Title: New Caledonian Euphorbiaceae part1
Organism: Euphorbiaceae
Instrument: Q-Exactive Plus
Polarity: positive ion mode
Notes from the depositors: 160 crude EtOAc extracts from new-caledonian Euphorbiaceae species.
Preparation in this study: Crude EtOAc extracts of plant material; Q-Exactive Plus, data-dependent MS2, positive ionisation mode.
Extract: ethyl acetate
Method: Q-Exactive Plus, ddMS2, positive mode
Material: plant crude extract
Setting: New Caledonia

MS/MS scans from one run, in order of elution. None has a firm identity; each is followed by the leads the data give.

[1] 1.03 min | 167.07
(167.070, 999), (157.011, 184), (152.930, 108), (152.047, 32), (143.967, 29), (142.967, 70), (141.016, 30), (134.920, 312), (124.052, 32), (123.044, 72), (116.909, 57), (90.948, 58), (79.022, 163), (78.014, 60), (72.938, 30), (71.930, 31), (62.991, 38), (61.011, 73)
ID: No formula scored well. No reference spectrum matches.

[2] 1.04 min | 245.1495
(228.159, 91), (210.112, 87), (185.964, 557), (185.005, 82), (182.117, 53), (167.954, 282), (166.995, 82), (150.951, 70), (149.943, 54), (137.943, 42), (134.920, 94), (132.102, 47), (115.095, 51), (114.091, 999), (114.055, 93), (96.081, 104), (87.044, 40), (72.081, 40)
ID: Low-mass fragments fit 114.055 C5H8NO2+, 96.081 C6H10N+. No formula scored well. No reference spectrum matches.

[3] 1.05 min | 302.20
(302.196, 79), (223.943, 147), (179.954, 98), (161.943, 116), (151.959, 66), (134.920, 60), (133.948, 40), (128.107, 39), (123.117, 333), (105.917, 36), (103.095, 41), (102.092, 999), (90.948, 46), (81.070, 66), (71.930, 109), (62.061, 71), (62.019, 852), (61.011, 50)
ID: Low-mass fragments fit 102.092 C5H12NO+, 81.070 C6H9+, 62.061 C2H8NO+. No formula scored well. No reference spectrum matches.

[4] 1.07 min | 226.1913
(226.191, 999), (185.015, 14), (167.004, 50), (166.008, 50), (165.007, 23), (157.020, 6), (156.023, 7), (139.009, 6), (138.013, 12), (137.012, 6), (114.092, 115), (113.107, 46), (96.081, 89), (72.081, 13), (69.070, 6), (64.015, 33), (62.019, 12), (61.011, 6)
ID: Low-mass fragments fit 113.107 C6H13N2+, 96.081 C6H10N+, 72.081 C4H10N+, 69.070 C5H9+. No formula scored well. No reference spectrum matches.

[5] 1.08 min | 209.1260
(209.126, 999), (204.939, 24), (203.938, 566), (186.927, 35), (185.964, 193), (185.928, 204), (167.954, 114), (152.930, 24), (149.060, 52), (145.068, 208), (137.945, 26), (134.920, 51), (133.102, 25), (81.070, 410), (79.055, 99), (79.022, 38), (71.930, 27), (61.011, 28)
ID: Low-mass fragments fit 81.070 C6H9+. No formula scored well. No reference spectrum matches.

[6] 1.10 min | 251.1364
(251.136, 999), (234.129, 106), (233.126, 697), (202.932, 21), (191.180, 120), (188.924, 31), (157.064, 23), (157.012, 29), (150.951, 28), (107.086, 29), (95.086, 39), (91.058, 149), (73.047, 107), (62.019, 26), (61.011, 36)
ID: Low-mass fragments fit 95.086 C7H11+. No formula scored well. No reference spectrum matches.

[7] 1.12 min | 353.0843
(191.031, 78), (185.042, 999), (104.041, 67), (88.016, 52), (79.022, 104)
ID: No formula scored well. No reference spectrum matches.

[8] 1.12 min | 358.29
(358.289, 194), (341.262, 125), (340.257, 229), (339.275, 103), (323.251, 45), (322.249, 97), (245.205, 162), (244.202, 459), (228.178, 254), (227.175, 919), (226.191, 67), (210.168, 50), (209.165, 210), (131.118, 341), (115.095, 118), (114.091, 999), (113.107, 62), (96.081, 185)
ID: Ion formula probably C18H37N4O3+. The selected precursor is its M+1 isotope peak. Confidence 0.76.

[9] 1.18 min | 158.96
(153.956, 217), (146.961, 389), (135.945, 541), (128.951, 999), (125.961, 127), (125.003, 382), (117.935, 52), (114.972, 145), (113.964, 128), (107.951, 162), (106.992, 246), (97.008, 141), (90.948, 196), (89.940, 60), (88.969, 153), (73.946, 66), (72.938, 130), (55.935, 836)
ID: Likely inorganic or metal-containing ion. Confidence 0.80.

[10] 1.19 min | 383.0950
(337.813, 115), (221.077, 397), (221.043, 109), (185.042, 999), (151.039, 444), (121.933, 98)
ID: No formula scored well. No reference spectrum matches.

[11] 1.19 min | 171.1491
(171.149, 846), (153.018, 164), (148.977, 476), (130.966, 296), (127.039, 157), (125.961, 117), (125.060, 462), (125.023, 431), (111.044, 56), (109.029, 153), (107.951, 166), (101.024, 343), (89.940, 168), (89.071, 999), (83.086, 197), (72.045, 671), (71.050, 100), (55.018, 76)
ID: Low-mass fragments fit 89.071 C3H9N2O+, 83.086 C6H11+, 72.045 C3H6NO+, 71.050 C4H7O+, 55.018 C3H3O+. No formula scored well. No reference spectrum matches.

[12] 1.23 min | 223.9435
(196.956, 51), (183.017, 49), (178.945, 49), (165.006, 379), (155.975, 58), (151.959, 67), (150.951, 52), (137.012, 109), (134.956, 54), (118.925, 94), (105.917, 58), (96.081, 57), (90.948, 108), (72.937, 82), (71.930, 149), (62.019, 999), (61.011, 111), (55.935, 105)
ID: Likely inorganic or metal-containing ion. Confidence 0.80.

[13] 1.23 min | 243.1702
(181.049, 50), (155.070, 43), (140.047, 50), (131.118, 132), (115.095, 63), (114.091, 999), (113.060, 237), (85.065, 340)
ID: Low-mass fragments fit 85.065 C5H9O+. No formula scored well. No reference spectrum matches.

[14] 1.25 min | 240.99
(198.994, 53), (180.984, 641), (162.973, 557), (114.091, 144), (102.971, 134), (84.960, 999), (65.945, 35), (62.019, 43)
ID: Likely inorganic or metal-containing ion. This scan alone may not settle the call. Confidence 0.78.

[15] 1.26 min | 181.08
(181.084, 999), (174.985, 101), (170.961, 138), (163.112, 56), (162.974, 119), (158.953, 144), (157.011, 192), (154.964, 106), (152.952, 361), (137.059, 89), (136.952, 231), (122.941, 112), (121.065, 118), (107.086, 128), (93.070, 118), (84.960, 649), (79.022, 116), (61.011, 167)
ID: Ion formula probably C8H10N3O2+. The selected precursor is its M+1 isotope peak.

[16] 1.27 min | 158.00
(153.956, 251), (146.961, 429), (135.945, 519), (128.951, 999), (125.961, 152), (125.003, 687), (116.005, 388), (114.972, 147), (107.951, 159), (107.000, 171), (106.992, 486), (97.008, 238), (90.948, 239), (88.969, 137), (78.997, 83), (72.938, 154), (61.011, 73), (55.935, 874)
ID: Likely inorganic or metal-containing ion. Confidence 0.80.

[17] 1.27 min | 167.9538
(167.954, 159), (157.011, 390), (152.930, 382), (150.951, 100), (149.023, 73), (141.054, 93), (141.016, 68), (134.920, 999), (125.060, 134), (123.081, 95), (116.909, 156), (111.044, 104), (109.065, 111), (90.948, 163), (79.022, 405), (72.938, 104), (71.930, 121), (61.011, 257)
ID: Likely iron adduct ion: FeC2H8O3S+. Confidence 0.97.

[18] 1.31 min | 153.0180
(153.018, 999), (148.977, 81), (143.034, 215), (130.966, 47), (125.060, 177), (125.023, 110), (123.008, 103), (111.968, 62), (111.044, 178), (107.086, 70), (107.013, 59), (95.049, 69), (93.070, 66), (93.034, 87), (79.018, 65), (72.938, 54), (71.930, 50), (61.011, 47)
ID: Low-mass fragments fit 93.034 C6H5O+, 79.018 C5H3O+. No formula scored well. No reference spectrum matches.

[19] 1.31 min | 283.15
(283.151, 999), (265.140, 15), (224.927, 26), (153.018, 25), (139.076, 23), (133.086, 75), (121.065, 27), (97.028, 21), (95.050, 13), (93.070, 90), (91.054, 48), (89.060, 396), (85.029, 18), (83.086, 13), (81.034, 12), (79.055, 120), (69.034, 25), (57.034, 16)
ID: Low-mass fragments fit 93.070 C7H9+, 91.054 C7H7+, 89.060 C4H9O2+, 79.055 C6H7+, 69.034 C4H5O+. Commonly read as 89.060 (polyethylene glycol unit), though other structures fit. No formula scored well. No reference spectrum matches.

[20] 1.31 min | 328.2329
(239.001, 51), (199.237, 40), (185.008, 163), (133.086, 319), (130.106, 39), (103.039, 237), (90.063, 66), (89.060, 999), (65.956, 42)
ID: Low-mass fragments fit 103.039 C4H7O3+, 89.060 C4H9O2+. Commonly read as 89.060 (polyethylene glycol unit), though other structures fit. No formula scored well. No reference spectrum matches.

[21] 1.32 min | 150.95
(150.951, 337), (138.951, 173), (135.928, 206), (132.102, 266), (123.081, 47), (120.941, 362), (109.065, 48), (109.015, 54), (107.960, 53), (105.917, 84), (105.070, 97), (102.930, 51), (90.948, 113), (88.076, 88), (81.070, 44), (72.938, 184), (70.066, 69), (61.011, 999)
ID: Likely inorganic or metal-containing ion. This scan alone may not settle the call. Confidence 0.78.

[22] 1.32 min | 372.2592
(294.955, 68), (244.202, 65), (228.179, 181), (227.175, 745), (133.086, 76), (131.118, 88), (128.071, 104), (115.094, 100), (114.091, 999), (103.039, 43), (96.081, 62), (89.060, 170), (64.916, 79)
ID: Low-mass fragments fit 96.081 C6H10N+, 89.060 C4H9O2+. Commonly read as 89.060 (polyethylene glycol unit), though other structures fit. No formula scored well. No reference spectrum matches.

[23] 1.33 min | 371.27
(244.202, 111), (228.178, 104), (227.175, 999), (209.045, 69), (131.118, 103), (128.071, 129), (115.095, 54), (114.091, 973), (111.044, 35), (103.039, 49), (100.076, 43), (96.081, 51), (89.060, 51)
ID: Low-mass fragments fit 96.081 C6H10N+, 89.060 C4H9O2+. No formula scored well. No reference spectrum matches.

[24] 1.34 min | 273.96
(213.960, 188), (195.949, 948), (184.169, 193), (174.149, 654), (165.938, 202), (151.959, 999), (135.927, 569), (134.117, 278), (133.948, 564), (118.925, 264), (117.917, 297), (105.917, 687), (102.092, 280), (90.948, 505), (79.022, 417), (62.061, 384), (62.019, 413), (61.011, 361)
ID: Likely inorganic or metal-containing ion. Confidence 0.80.

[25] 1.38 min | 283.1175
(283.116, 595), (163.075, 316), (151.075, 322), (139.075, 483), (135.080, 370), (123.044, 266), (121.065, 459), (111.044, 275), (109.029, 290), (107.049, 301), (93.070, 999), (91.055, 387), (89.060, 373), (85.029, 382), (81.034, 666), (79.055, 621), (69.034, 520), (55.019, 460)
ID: Low-mass fragments fit 93.070 C7H9+, 91.055 C7H7+, 89.060 C4H9O2+, 85.029 C4H5O2+, 81.034 C5H5O+, 79.055 C6H7+, 69.034 C4H5O+, 55.019 C3H3O+. Commonly read as 91.055 (benzyl or tropylium), 89.060 (polyethylene glycol unit), though other structures fit. No formula scored well. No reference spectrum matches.
